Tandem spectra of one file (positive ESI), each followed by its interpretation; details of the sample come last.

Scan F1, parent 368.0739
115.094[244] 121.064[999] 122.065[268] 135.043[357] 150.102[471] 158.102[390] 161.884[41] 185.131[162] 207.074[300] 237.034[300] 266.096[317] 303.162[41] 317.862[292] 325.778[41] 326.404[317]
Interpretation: Ranked ion formulas (unconfirmed): C15H18N3O4S2+ 0.20. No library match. RT = 3.3 min

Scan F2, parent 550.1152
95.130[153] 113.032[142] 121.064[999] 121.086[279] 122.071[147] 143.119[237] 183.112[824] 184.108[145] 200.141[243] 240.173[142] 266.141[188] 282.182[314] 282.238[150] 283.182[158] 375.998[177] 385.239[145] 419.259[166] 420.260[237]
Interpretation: No confident formula. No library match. RT = 3.7 min

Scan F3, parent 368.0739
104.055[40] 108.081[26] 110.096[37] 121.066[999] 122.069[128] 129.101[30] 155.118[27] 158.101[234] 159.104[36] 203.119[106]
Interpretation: Ranked ion formulas (unconfirmed): C15H18N3O4S2+ 0.20. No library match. RT = 3.7 min

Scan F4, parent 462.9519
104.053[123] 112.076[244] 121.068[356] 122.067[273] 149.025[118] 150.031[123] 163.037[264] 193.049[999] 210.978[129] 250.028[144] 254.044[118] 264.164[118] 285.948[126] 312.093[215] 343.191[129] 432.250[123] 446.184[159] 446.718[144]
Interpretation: Ranked ion formulas (unconfirmed): C12H17BrKN4O4S2+ 0.21. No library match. RT = 3.8 min

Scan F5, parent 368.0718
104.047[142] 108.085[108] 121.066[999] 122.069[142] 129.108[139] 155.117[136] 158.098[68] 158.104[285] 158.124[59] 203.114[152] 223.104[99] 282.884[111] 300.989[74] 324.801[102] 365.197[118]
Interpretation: No confident formula. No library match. RT = 3.6 min

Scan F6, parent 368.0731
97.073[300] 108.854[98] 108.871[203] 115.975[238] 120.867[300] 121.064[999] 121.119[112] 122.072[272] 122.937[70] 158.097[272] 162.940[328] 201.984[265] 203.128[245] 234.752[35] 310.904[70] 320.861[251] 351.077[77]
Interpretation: No confident formula. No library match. RT = 3.6 min

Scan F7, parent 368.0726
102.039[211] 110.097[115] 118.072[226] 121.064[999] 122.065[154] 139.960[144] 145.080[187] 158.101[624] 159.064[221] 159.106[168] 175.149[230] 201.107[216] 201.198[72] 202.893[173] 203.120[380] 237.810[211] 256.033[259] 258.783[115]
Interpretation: Ranked ion formulas (unconfirmed): C15H18N3O4S2+ 0.22. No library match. RT = 3.6 min

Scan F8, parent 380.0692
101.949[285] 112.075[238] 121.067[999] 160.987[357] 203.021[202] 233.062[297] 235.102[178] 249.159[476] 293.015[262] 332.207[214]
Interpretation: No confident formula. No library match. RT = 3.6 min

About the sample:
MS platform: maXis
Sample metadata: method: Bruker maXis qTOF, positive ESI, C18 reversed phase LC-MS/MS; run type: standard; material: natural product library compound MLS001146603
Title: NIH Natural Products Library
